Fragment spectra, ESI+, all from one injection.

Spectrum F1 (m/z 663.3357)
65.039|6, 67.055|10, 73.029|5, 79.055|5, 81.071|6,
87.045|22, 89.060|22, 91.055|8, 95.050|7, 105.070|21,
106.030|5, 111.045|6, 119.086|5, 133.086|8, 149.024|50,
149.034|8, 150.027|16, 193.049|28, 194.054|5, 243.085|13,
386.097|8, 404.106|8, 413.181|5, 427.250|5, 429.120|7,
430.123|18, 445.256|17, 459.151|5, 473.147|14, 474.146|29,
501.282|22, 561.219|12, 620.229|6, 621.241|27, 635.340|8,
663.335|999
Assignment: Losses from the precursor: CO to 635.340. Low-mass fragments fit 133.086 C6H13O3+, 119.086 C9H11+, 111.045 C6H7O2+, 105.070 C8H9+, 95.050 C6H7O+, 91.055 C7H7+, 87.045 C4H7O2+, 81.071 C6H9+, 79.055 C6H7+. Energy setting: 27.5.

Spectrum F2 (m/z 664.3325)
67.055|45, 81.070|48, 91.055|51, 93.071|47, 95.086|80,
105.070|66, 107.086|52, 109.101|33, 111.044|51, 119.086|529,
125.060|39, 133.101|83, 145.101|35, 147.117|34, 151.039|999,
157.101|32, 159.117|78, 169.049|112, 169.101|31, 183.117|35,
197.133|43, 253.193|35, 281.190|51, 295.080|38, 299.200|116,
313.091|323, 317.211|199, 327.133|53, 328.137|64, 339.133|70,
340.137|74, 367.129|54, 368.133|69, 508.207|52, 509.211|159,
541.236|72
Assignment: Best ion formula, uncertain: C34H50NO12+. Energy setting: 27.5.
Assigned peaks: 67.055: C5H7+; 81.070: C6H9+; 91.055: C7H7+; 93.071: C7H9+; 95.086: C7H11+; 105.070: C8H9+; 107.086: C8H11+; 111.044: C6H7O2+; 119.086: C9H11+; 133.101: C10H13+; 151.039: C8H7O3+; 159.117: C12H15+; 169.049: C8H9O4+; 197.133: C15H17+; 281.190: C20H25O+; 299.200: C20H27O2+; 317.211: C20H29O3+

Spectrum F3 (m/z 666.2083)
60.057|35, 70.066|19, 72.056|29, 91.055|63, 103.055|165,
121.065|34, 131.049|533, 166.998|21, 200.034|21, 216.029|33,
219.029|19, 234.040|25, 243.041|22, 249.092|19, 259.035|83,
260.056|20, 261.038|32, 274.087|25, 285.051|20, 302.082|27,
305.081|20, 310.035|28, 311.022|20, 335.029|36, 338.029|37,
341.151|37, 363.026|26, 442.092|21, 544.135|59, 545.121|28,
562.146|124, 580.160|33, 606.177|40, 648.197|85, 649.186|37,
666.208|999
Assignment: Low-mass fragments fit 121.065 C8H9O+, 103.055 C8H7+, 91.055 C7H7+. Candidate ion formulas, none certain: C36H32N3O10+ (96% of fragment height). Energy setting: 27.5.

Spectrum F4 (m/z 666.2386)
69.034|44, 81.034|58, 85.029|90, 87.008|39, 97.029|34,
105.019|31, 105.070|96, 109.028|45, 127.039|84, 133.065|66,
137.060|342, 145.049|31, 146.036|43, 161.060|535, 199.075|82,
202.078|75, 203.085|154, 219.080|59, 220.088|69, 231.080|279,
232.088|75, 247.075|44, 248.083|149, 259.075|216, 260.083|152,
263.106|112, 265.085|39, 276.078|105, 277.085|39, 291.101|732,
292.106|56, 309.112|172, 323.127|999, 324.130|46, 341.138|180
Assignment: Ion C31H40NO15+, likely [M+NH4]+ of C31H36O15; structure open. Class: 2-arylbenzofuran flavonoids. Energy setting: 27.5.
Possible structures for C31H36O15 [M+NH4]+ (probability): COc1cc(C2Oc3c(OC)cc(C=CCOC4OC(COC(=O)CC(=O)O)C(O)C(O)C4O)cc3C2COC(C)=O)ccc1O (in silico): 0.14; not listed: 0.86
Assigned peaks: 69.034: C4H5O+; 81.034: C5H5O+; 85.029: C4H5O2+; 105.070: C8H9+; 109.028: C6H5O2+; 127.039: C6H7O3+; 133.065: C9H9O+; 137.060: C8H9O2+; 161.060: C10H9O2+; 199.075: C13H11O2+; 203.085: C16H11+; 219.080: C16H11O+; 231.080: C17H11O+; 248.083: C17H12O2+•; 259.075: C18H11O2+; 260.083: C18H12O2+•; 263.106: C18H15O2+; 276.078: C18H12O3+•; 291.101: C19H15O3+; 309.112: C19H17O4+; 323.127: C20H19O4+; 341.138: C20H21O5+

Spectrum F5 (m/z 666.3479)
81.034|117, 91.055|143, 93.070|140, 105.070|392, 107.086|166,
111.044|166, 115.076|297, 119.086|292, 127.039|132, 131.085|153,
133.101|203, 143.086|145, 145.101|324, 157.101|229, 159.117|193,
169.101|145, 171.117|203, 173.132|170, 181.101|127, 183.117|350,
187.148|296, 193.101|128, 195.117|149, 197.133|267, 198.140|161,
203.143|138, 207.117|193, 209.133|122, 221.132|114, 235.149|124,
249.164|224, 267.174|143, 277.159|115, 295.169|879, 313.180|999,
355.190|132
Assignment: Best ion formula, uncertain: C34H52NO12+. Energy setting: 27.5.
Assigned peaks: 81.034: C5H5O+; 91.055: C7H7+; 93.070: C7H9+; 105.070: C8H9+; 107.086: C8H11+; 111.044: C6H7O2+; 115.076: C6H11O2+; 119.086: C9H11+; 127.039: C6H7O3+; 131.085: C10H11+; 133.101: C10H13+; 143.086: C11H11+; 145.101: C11H13+; 157.101: C12H13+; 159.117: C12H15+; 169.101: C13H13+; 171.117: C13H15+; 173.132: C13H17+; 181.101: C14H13+; 183.117: C14H15+; 187.148: C14H19+; 193.101: C15H13+; 195.117: C15H15+; 197.133: C15H17+; 198.140: C15H18+•; 203.143: C14H19O+; 207.117: C16H15+; 209.133: C16H17+; 221.132: C17H17+; 235.149: C18H19+; 249.164: C19H21+; 267.174: C19H23O+; 277.159: C20H21O+; 295.169: C20H23O2+; 313.180: C20H25O3+; 355.190: C22H27O4+

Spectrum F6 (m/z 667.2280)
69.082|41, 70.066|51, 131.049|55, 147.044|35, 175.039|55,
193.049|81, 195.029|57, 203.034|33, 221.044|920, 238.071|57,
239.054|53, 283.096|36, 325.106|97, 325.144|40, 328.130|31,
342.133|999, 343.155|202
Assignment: Candidate ion formulas, none certain: C37H35N2O10+ (86% of fragment height). Energy setting: 27.5.

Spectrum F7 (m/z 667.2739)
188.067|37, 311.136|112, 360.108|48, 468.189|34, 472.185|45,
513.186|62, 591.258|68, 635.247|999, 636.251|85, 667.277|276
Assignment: Ion C35H40N4NaO8+, likely [M+Na]+ of C35H40N4O8; structure open. Class: Tetrapyrroles and derivatives. Energy setting: 27.5.
Possible structures for C35H40N4O8 [M+Na]+ (probability): C=CC1=C(C)C(Cc2[nH]c(C3c4[nH]c(Cc5[nH]c(C=O)c(C)c5CCO)c(C)c4C(=O)C3C(=O)OC)c(CCC(=O)O)c2C)NC1=O: 0.25; not listed: 0.75
Assigned peaks: 360.108: C18H18NO7+; 472.185: C25H27N3NaO5+; 591.258: C33H36N4NaO5+ (loss of C2H4O3); 635.247: C34H36N4NaO7+ (loss of CH4O); 667.277: C35H40N4NaO8+ (precursor)

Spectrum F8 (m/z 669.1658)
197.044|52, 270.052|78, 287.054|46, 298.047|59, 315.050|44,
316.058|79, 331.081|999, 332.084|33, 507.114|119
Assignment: Likely COc1cc(-c2cc(=O)c3c(O)cc(OC4OC(C(=O)O)C(O)C(O)C4O)cc3o2)cc(OC)c1OC1OC(CO)C(O)C(O)C1O or a close isomer (C29H32O18, [M+H]+). Energy setting: 27.5.
Assigned peaks: 197.044: C9H9O5+; 287.054: C15H11O6+; 315.050: C16H11O7+; 331.081: C17H15O7+; 507.114: C23H23O13+

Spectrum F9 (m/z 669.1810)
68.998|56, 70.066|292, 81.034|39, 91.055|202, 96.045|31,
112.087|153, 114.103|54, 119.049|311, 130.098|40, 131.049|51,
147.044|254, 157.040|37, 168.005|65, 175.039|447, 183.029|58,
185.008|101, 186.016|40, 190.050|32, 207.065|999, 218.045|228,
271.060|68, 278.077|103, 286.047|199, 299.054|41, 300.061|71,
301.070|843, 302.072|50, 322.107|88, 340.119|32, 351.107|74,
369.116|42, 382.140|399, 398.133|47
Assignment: Low-mass fragments fit 114.103 C5H12N3+, 112.087 C5H10N3+, 91.055 C7H7+. Energy setting: 27.5.

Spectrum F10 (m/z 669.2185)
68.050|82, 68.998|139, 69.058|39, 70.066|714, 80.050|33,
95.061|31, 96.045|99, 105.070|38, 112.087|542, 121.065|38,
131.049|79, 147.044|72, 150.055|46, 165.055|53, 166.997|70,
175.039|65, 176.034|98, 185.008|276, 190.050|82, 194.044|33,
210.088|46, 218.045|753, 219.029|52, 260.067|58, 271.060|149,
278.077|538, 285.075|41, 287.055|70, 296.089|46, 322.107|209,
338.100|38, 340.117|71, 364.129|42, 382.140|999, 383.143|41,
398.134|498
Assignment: Low-mass fragments fit 112.087 C5H10N3+, 96.045 C5H6NO+. Energy setting: 27.5.

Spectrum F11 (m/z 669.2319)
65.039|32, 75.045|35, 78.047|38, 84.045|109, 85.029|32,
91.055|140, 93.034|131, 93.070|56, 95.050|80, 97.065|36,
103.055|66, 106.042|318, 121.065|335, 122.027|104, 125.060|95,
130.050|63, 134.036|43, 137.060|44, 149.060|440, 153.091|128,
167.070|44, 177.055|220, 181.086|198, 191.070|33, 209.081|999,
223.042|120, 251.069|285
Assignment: Low-mass fragments fit 130.050 C5H8NO3+, 125.060 C7H9O2+, 121.065 C8H9O+, 103.055 C8H7+, 95.050 C6H7O+, 93.070 C7H9+, 93.034 C6H5O+, 91.055 C7H7+, 84.045 C4H6NO+. Energy setting: 27.5.

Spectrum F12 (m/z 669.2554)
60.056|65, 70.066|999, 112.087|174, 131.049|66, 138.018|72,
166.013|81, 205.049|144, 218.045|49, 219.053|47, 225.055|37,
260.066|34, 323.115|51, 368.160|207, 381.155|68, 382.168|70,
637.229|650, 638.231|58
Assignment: Losses from the precursor: CH4O to 637.229. Low-mass fragments fit 112.087 C5H10N3+. Energy setting: 27.5.

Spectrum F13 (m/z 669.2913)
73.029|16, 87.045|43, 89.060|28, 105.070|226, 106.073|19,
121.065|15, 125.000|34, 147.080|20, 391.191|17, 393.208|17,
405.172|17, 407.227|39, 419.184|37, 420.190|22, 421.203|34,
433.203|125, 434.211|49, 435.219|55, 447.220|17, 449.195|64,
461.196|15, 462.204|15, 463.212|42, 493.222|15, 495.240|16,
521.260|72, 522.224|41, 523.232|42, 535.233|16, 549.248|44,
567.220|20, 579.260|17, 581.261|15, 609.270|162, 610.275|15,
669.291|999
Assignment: Best ion formula, uncertain: C37H41N4O8+. Energy setting: 27.5.
Assigned peaks: 73.029: C3H5O2+; 87.045: C4H7O2+; 105.070: C8H9+; 121.065: C8H9O+; 147.080: C10H11O+; 393.208: C26H25N4+; 419.184: C24H25N3O4+•; 421.203: C27H25N4O+; 435.219: C28H27N4O+; 449.195: C25H27N3O5+•; 493.222: C29H33O7+; 495.240: C30H31N4O3+; 522.224: C28H32N3O7+; 523.232: C30H35O8+; 579.260: C34H35N4O5+ (loss of C3H6O3); 581.261: C30H37N4O8+ (loss of C7H4); 609.270: C35H37N4O6+ (loss of C2H4O2); 669.291: C37H41N4O8+ (precursor)

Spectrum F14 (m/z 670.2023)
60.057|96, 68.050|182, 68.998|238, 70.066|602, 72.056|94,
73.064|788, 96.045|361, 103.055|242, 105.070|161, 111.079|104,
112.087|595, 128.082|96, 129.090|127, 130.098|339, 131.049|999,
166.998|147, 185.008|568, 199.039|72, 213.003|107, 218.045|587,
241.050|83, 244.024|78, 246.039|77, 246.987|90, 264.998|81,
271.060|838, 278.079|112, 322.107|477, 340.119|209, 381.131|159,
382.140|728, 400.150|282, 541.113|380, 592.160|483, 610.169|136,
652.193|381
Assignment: Losses from the precursor: H2O to 652.193. Low-mass fragments fit 130.098 C5H12N3O+, 128.082 C5H10N3O+, 112.087 C5H10N3+, 105.070 C8H9+, 103.055 C8H7+, 96.045 C5H6NO+. Energy setting: 27.5.

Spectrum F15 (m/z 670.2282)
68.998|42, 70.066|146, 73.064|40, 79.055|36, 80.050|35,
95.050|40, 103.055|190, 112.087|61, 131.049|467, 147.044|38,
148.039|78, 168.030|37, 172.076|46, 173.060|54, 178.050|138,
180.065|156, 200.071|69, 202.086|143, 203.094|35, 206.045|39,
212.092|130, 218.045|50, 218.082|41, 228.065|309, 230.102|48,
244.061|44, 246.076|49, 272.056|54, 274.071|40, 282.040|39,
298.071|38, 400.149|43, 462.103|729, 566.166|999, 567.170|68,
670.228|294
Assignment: Candidate ion formulas, none certain: C37H36NO11+ (92% of fragment height). If C37H36NO11+: fragment formulas: 566.166 C29H28NO11+, 462.103 C21H20NO11+, 274.071 C14H12NO5+, 272.056 C14H10NO5+, 246.076 C13H12NO4+, 244.061 C13H10NO4+, 230.102 C10H16NO5+, 228.065 C13H10NO3+, 218.082 C12H12NO3+, 218.045 C11H8NO4+, 212.092 C10H14NO4+, 202.086 C12H12NO2+, 200.071 C12H10NO2+, 180.065 C9H10NO3+, 178.050 C9H8NO3+, 173.060 C11H9O2+, 172.076 C11H10NO+, 148.039 C8H6NO2+, 131.049 C9H7O+, 103.055 C8H7+, 95.050 C6H7O+, 73.064 C4H9O+, 70.066 C4H8N+, 68.998 C3HO2+. Energy setting: 27.5.

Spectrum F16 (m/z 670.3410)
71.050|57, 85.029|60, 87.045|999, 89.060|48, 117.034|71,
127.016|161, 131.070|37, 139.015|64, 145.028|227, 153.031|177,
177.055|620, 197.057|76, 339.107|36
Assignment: Low-mass fragments fit 87.045 C4H7O2+, 85.029 C4H5O2+. Candidate ion formulas, none certain: C31H53NNaO13+ (94% of fragment height). Energy setting: 27.5.

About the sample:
Organism listed for the study: Scutellaria barbata
Acquired on: Q Exactive
Data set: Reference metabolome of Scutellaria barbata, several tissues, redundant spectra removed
